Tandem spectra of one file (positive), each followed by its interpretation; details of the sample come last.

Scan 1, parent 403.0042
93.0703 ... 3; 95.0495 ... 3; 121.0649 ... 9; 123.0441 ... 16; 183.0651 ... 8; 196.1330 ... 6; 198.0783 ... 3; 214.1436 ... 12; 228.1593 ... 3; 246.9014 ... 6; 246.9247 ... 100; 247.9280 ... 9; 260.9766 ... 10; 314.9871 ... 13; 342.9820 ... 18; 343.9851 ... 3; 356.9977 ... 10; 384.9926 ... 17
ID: Fragments with one fitting formula: 123.0441 C7H7O2+, 121.0649 C8H9O+. Elutes at 220 s.

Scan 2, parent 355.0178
93.0703 ... 7 C7H9+; 121.0649 ... 23 C8H9O+; 123.0442 ... 22 C7H7O2+; 183.0651 ... 10 C9H11O4+ (C6H5BrO lost); 198.9387 ... 100 C7H4BrO2+ (C8H12O3 lost); 199.9420 ... 9; 200.9366 ... 65; 212.9908 ... 10 C9H10BrO+ (C6H6O4 lost); 214.9888 ... 7; 267.0010 ... 12 C12H12BrO2+ (C3H4O3 lost); 268.9991 ... 9; 295.0013 ... 16; 296.9940 ... 13; 309.0116 ... 11 C14H14BrO3+ (CH2O2 lost); 311.0095 ... 8; 337.0066 ... 24 C15H14BrO4+ (H2O lost); 338.0098 ... 5; 339.0048 ... 19
ID: Likely formula C15H15BrO5 ([M+H]+, ion C15H16BrO5+). Confidence 0.78. Elutes at 211 s.

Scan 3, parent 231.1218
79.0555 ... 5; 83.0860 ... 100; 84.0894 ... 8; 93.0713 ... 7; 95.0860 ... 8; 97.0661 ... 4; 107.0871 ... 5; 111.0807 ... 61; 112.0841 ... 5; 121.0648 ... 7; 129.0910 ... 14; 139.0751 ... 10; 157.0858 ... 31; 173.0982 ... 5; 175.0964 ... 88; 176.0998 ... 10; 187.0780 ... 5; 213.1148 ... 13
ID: Candidate ion formulas, none certain: C11H19O5+ 0.83. Top candidate: [M+H]+ of C11H18O5. Under C11H19O5+: main product ions: 175.0964 C8H15O4+, 157.0858 C8H13O3+, 139.0751 C8H11O2+, 129.0910 C7H13O2+, 121.0648 C8H9O+, 111.0807 C7H11O+, 95.0860 C7H11+, 83.0860 C6H11+. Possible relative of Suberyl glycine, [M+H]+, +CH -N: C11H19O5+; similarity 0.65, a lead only. Elutes at 226 s.

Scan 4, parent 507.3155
85.0297 ... 1; 87.0445 ... 3 C4H7O2+; 89.0601 ... 4; 90.0644 ... 1; 103.0405 ... 1; 131.0719 ... 1; 133.0859 ... 3; 134.0909 ... 1; 167.0699 ... 1 C9H11O3+; 181.0493 ... 7; 377.2106 ... 1; 379.2206 ... 1 C18H32N2NaO5+ (C6H12N2O lost); 379.2673 ... 12 C18H36N4NaO3+ (C6H8O3 lost); 380.2700 ... 3; 393.2104 ... 1 C17H30N4NaO5+ (C7H14O lost); 451.2142 ... 6; 491.3216 ... 1; 507.3148 ... 100 C24H44N4NaO6+ (precursor)
ID: Likely formula C24H44N4O6 ([M+Na]+, ion C24H44N4NaO6+). Likely class: Carboxylic acids and derivatives. This ion alone may not settle the call. Confidence 0.85. Elutes at 141 s.

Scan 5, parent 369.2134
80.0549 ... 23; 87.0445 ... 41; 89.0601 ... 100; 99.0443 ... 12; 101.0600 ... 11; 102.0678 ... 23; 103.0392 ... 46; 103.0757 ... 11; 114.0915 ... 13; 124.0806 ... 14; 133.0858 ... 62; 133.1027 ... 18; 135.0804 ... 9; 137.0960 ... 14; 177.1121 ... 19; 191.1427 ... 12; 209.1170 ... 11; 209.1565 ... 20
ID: Fragments with one fitting formula: 114.0915 C6H12NO+, 103.0757 C5H11O2+, 103.0392 C4H7O3+, 101.0600 C5H9O2+, 99.0443 C5H7O2+, 89.0601 C4H9O2+, 87.0445 C4H7O2+. Commonly read as 89.0601 (polyethylene glycol unit), though other structures fit. Elutes at 166 s.

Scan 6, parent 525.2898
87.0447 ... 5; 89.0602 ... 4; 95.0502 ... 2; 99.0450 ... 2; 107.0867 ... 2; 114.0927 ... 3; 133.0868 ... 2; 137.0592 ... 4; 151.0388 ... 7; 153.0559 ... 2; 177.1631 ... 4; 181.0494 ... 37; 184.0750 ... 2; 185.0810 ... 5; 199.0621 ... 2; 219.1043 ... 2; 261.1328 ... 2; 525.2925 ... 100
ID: Fragments with one fitting formula: 89.0602 C4H9O2+, 87.0447 C4H7O2+. Elutes at 147 s.

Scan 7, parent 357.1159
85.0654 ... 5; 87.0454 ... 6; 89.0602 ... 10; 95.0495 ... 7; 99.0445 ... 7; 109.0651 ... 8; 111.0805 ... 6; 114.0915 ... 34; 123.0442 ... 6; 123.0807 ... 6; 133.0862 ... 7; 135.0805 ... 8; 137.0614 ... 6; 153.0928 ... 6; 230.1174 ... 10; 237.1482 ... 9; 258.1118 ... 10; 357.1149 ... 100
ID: Fragments with one fitting formula: 135.0805 C9H11O+, 123.0807 C8H11O+, 123.0442 C7H7O2+, 114.0915 C6H12NO+, 111.0805 C7H11O+, 109.0651 C7H9O+, 99.0445 C5H7O2+, 95.0495 C6H7O+, 89.0602 C4H9O2+, 85.0654 C5H9O+. Commonly read as 89.0602 (polyethylene glycol unit), though other structures fit. Elutes at 145 s.

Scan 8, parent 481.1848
87.0446 ... 3; 89.0602 ... 7; 114.0916 ... 4; 133.0859 ... 4; 137.0238 ... 5 C7H5O3+; 137.0597 ... 100 C8H9O2+; 138.0630 ... 10; 151.0389 ... 7 C8H7O3+; 161.0595 ... 4; 181.0493 ... 3; 265.0854 ... 10 C17H13O3+; 266.0894 ... 3; 285.1118 ... 12 C17H17O4+ (C10H12O4 lost); 286.1156 ... 3; 297.1120 ... 13 C18H17O4+ (C9H12O4 lost); 298.1154 ... 3; 421.1631 ... 3; 433.1644 ... 3
ID: Likely formula C27H28O8 ([M+H]+, ion C27H29O8+). Confidence 0.76. Elutes at 164 s.

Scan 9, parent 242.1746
81.0704 ... 6 C6H9+ (C7H15NO3 lost); 83.0860 ... 5 C6H11+ (C7H13NO3 lost); 93.0703 ... 4 C7H9+ (C6H15NO3 lost); 95.0859 ... 6 C7H11+ (C6H13NO3 lost); 97.1015 ... 5 C7H13+ (C6H11NO3 lost); 102.0553 ... 3 C4H8NO2+ (C9H16O lost); 107.0858 ... 4 C8H11+ (C5H13NO3 lost); 109.1014 ... 3 C8H13+ (C5H11NO3 lost); 121.1012 ... 3 C9H13+ (C4H11NO3 lost); 125.0962 ... 4 C8H13O+ (C5H11NO2 lost); 133.1010 ... 5; 137.0958 ... 3 C9H13O+ (C4H11NO2 lost); 155.1065 ... 9 C9H15O2+ (C4H9NO lost); 180.1745 ... 6 C12H22N+ (CH2O3 lost); 198.1485 ... 3 C11H20NO2+ (C2H4O lost); 224.1642 ... 13 C13H22NO2+ (H2O lost); 226.1798 ... 31; 242.1747 ... 100 C13H24NO3+ (precursor)
ID: Ion formula probably C13H24NO3+. Confidence 0.77. Elutes at 195 s.

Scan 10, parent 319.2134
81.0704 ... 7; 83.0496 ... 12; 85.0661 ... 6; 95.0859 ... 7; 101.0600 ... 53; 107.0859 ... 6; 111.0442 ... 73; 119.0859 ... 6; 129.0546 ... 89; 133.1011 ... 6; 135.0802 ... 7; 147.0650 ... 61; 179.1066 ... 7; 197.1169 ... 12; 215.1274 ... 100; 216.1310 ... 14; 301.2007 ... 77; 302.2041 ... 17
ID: Fragments with one fitting formula: 129.0546 C6H9O3+, 119.0859 C9H11+, 111.0442 C6H7O2+, 107.0859 C8H11+, 101.0600 C5H9O2+, 95.0859 C7H11+, 83.0496 C5H7O+, 81.0704 C6H9+. Elutes at 227 s.

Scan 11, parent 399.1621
80.0550 ... 2; 87.0445 ... 5 C4H7O2+; 89.0602 ... 13 C4H9O2+; 99.0444 ... 2 C5H7O2+; 101.0601 ... 1 C5H9O2+; 102.0680 ... 2; 103.0393 ... 3 C4H7O3+; 111.0806 ... 1 C7H11O+; 114.0915 ... 8; 125.0976 ... 1; 133.0859 ... 8; 163.0750 ... 1 C10H11O2+; 169.0472 ... 2 C6H10NaO4+; 177.1121 ... 3 C8H17O4+; 197.0784 ... 2 C8H14NaO4+; 214.1441 ... 2; 253.1040 ... 2 C11H18NaO5+ (C6H10O4 lost); 399.1619 ... 100 C17H28NaO9+ (precursor)
ID: Likely formula C17H28O9 ([M+Na]+, ion C17H28NaO9+). This ion alone may not settle the call. Confidence 0.75. Elutes at 187 s.

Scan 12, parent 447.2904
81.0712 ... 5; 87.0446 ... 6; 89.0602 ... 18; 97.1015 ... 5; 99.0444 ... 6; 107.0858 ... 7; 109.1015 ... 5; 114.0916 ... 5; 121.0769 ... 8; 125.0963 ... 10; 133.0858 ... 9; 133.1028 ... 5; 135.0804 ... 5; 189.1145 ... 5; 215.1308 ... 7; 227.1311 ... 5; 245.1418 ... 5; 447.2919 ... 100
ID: Fragments with one fitting formula: 125.0963 C8H13O+, 121.0769 C7H9N2+, 114.0916 C6H12NO+, 109.1015 C8H13+, 107.0858 C8H11+, 99.0444 C5H7O2+, 97.1015 C7H13+, 89.0602 C4H9O2+, 87.0446 C4H7O2+. Commonly read as 89.0602 (polyethylene glycol unit), though other structures fit. Elutes at 222 s.

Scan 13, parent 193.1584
93.0703 ... 24 C7H9+ (C6H12O lost); 95.0859 ... 38 C7H11+ (C6H10O lost); 105.0701 ... 50 C8H9+ (C5H12O lost); 107.0857 ... 40 C8H11+ (C5H10O lost); 109.0649 ... 20 C7H9O+ (C6H12 lost); 109.1014 ... 52 C8H13+ (C5H8O lost); 119.0856 ... 56 C9H11+ (C4H10O lost); 121.1027 ... 30; 123.0804 ... 26 C8H11O+ (C5H10 lost); 133.0647 ... 44; 133.1010 ... 58; 135.0439 ... 30; 135.0806 ... 34 C9H11O+ (C4H10 lost); 135.1167 ... 100 C10H15+ (C3H6O lost); 137.0959 ... 22 C9H13O+ (C4H8 lost); 161.0595 ... 62; 175.1480 ... 49 C13H19+ (H2O lost); 193.1584 ... 81 C13H21O+ (precursor)
ID: Likely formula C13H20O ([M+H]+, ion C13H21O+). Confidence 0.77. Elutes at 167 s.
Chance of each structure for C13H20O [M+H]+: Ionone, CC(=O)C=CC1C(C)=CCCC1(C)C: 0.05 | 1-(3-methyl-6-prop-1-en-2-ylcyclohex-2-en-1-yl)propan-2-one, C=C(C)C1CCC(C)=CC1CC(C)=O: 0.05 | pseudoionone, CC(=O)C=CC=C(C)CCC=C(C)C: 0.04 | something else: 0.86

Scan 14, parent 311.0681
93.0703 ... 8 C7H9+; 107.0857 ... 11 C8H11+; 121.0649 ... 21 C8H9O+ (C7H7ClO4 lost); 123.0441 ... 15 C7H7O2+ (C8H9ClO3 lost); 125.0961 ... 12 C8H13O+ (C7H3ClO4 lost); 127.1117 ... 8; 151.0389 ... 7 C8H7O3+ (C7H9ClO2 lost); 154.9893 ... 100 C7H4ClO2+ (C8H12O3 lost); 155.9926 ... 9; 156.9863 ... 28; 169.0410 ... 12 C9H10ClO+ (C6H6O4 lost); 193.1585 ... 9; 211.1689 ... 8; 223.0518 ... 13 C12H12ClO2+ (C3H4O3 lost); 251.0463 ... 17 C13H12ClO3+ (C2H4O2 lost); 265.0622 ... 12 C14H14ClO3+ (CH2O2 lost); 293.0570 ... 28 C15H14ClO4+ (H2O lost); 295.0540 ... 10
ID: Ion formula probably C15H16ClO5+. Confidence 0.63. Elutes at 206 s.

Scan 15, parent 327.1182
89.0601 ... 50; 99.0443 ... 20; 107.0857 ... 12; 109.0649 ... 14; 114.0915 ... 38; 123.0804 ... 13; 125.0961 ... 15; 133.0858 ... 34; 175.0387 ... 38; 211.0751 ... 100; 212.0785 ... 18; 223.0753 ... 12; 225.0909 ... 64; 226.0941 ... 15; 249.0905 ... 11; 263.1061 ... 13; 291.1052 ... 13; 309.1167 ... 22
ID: Fragments with one fitting formula: 125.0961 C8H13O+, 123.0804 C8H11O+, 114.0915 C6H12NO+, 109.0649 C7H9O+, 107.0857 C8H11+, 99.0443 C5H7O2+, 89.0601 C4H9O2+. Commonly read as 89.0601 (polyethylene glycol unit), though other structures fit. Elutes at 146 s.

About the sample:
Source given for the study: environmental samples
Acquired on: Q Exactive
This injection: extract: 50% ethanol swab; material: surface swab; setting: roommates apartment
Project: MS Human Habitat Group 4
